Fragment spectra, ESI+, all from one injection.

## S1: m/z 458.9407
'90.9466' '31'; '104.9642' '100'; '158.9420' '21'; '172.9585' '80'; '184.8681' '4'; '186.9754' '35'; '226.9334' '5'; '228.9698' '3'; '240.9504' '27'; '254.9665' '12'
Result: Likely inorganic or metal-containing ion. (p = 0.80). tR 9.4 min.

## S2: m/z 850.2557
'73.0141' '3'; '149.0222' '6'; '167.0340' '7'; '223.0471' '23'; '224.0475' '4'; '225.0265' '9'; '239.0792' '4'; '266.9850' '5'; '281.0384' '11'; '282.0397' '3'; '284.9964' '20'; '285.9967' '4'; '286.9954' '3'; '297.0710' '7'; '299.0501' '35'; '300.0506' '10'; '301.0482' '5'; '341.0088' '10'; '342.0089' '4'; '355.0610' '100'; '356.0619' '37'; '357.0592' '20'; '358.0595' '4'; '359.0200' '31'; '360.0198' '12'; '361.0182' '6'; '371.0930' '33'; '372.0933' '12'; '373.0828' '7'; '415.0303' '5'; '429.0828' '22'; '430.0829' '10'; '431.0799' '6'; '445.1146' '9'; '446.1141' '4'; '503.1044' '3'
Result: Tentative composition C42H44NO18+. This ion alone may not settle the call. (p = 0.78). tR 7.6 min.
Peak formulas, by exact mass: 167.0340 C8H7O4+; 223.0471 C10H9NO5+•; 284.9964 C6H7NO12+•; 360.0198 C12H10NO12+; 361.0182 C16H9O10+; 415.0303 C19H11O11+; 429.0828 C21H17O10+; 430.0829 C13H20NO15+

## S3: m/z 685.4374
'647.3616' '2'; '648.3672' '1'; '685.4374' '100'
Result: Ion formula C42H63NaO4P+; adduct and structure open. This ion alone may not settle the call. tR 7.7 min.

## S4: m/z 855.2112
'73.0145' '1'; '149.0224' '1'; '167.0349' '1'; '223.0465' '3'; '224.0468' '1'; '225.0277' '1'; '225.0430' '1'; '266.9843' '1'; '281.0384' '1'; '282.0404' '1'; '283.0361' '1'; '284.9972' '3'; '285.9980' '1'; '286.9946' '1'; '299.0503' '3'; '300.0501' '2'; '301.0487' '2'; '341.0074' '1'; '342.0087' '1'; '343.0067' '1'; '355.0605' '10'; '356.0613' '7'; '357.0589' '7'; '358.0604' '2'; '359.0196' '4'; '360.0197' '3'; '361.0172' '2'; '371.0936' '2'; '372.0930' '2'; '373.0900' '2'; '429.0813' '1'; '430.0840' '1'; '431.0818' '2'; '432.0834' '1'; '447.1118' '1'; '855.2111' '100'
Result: Tentative composition C42H40NaO18+. This scan alone may not settle the call. (p = 0.78). tR 7.6 min.
Peak formulas, by exact mass: 149.0224 C8H5O3+; 343.0067 C14H8NaO9+; 357.0589 C16H14NaO8+; 361.0172 C14H10NaO10+; 371.0936 C14H20NaO10+; 373.0900 C17H18NaO8+; 429.0813 C21H17O10+; 855.2111 C42H40NaO18+ precursor

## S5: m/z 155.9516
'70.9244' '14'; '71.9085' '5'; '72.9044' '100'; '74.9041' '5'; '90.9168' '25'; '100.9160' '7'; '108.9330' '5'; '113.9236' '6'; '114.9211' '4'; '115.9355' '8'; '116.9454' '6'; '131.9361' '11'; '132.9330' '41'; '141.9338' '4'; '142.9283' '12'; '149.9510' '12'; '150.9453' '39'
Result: Likely inorganic or metal-containing ion. (p = 0.80). tR 9.5 min.

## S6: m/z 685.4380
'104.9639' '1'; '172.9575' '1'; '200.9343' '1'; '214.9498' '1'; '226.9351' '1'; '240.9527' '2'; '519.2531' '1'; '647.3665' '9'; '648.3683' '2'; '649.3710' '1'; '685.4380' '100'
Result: Tentative composition C42H63NaO4P+. This ion alone may not settle the call. tR 7.8 min.

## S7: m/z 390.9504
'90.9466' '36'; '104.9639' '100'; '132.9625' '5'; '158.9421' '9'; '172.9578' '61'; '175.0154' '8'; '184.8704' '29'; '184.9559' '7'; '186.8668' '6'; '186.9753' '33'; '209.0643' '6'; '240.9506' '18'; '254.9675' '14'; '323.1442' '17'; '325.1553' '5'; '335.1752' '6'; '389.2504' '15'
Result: Likely inorganic or metal-containing ion. (p = 0.80). tR 9.2 min.

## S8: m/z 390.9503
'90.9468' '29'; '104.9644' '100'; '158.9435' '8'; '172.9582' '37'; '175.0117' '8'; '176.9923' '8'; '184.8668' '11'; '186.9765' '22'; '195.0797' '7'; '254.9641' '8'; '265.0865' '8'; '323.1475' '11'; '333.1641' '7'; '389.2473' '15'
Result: Likely inorganic or metal-containing ion. (p = 0.80). tR 9.1 min.

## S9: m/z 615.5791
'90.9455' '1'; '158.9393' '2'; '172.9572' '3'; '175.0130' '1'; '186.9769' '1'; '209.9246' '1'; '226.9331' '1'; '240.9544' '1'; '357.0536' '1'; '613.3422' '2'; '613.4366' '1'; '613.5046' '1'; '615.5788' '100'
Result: Likely inorganic or metal-containing ion. (p = 0.65). tR 9.0 min.

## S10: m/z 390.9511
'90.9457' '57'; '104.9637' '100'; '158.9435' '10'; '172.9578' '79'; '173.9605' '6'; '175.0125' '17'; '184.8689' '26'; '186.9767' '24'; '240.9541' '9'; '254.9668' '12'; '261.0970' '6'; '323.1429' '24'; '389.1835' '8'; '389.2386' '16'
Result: Likely inorganic or metal-containing ion. (p = 0.80). tR 9.1 min.

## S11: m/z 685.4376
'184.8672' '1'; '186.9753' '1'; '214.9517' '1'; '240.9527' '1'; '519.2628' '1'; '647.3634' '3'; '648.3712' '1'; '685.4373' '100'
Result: Tentative composition C42H63NaO4P+. This ion alone may not settle the call. tR 7.7 min.

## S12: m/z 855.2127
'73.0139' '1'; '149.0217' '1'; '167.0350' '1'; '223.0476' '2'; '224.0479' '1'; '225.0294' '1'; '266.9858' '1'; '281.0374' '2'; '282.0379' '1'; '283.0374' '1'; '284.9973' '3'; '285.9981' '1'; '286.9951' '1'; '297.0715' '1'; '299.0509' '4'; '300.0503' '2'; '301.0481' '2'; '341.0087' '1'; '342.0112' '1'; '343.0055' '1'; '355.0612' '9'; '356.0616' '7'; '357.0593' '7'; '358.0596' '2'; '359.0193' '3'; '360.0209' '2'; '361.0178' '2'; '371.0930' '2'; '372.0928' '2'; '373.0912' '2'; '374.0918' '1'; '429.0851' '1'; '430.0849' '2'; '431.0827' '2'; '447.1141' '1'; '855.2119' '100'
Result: Tentative composition C42H40NaO18+. This scan alone may not settle the call. (p = 0.83). tR 7.6 min.
Peak formulas, by exact mass: 149.0217 C6H6NaO3+; 301.0481 C17H10NaO4+; 343.0055 C14H8NaO9+; 373.0912 C19H17O8+; 429.0851 C12H22NaO15+; 855.2119 C42H40NaO18+ precursor

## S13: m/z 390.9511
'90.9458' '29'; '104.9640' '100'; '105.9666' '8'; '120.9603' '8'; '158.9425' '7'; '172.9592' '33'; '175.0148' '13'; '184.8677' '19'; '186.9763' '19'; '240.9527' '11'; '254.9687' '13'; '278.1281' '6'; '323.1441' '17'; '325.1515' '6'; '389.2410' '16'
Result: Likely inorganic or metal-containing ion. (p = 0.80). tR 9.1 min.

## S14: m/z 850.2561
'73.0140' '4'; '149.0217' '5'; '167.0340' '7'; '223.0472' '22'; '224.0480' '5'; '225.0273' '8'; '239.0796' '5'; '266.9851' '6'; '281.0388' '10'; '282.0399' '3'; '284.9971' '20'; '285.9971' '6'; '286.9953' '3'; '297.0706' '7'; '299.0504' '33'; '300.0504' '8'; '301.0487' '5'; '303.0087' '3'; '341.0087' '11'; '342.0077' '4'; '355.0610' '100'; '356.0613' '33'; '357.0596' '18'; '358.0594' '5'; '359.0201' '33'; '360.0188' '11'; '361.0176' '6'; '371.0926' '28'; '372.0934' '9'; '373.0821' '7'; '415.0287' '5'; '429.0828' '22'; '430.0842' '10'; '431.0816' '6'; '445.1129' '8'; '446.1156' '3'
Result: Tentative composition C42H44NO18+. This ion alone may not settle the call. (p = 0.78). tR 7.7 min.
Peak formulas, by exact mass: 167.0340 C8H7O4+; 223.0472 C10H9NO5+•; 284.9971 C6H7NO12+•; 300.0504 C15H10NO6+; 356.0613 C14H14NO10+; 357.0596 C18H13O8+; 360.0188 C12H10NO12+; 371.0926 C23H15O5+; 415.0287 C19H11O11+; 429.0828 C21H17O10+; 431.0816 C17H19O13+; 445.1129 C22H21O10+

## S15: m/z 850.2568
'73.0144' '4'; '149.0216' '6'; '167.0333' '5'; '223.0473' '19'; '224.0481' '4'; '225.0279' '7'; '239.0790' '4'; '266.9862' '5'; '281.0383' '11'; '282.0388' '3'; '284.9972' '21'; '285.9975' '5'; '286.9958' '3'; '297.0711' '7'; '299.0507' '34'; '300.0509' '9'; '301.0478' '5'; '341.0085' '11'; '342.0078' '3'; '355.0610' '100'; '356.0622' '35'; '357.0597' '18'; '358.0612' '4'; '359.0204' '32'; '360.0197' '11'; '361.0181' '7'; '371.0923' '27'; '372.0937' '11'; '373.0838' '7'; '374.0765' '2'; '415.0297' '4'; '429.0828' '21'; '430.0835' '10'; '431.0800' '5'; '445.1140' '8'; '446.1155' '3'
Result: Tentative composition C42H44NO18+. This ion alone may not settle the call. (p = 0.78). tR 7.6 min.
Peak formulas, by exact mass: 167.0333 C8H7O4+; 223.0473 C10H9NO5+•; 284.9972 C6H7NO12+•; 300.0509 C15H10NO6+; 357.0597 C18H13O8+; 360.0197 C12H10NO12+; 361.0181 C16H9O10+; 371.0923 C23H15O5+; 429.0828 C21H17O10+; 445.1140 C22H21O10+

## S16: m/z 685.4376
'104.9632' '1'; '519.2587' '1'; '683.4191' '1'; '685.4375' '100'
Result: Ion formula C42H63NaO4P+; adduct and structure open. This ion alone may not settle the call. tR 8.2 min.

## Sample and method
Acquired on: impact HD
This injection: run type: pooled QC
Study: Human Skin Microbiome Isolates
Keywords: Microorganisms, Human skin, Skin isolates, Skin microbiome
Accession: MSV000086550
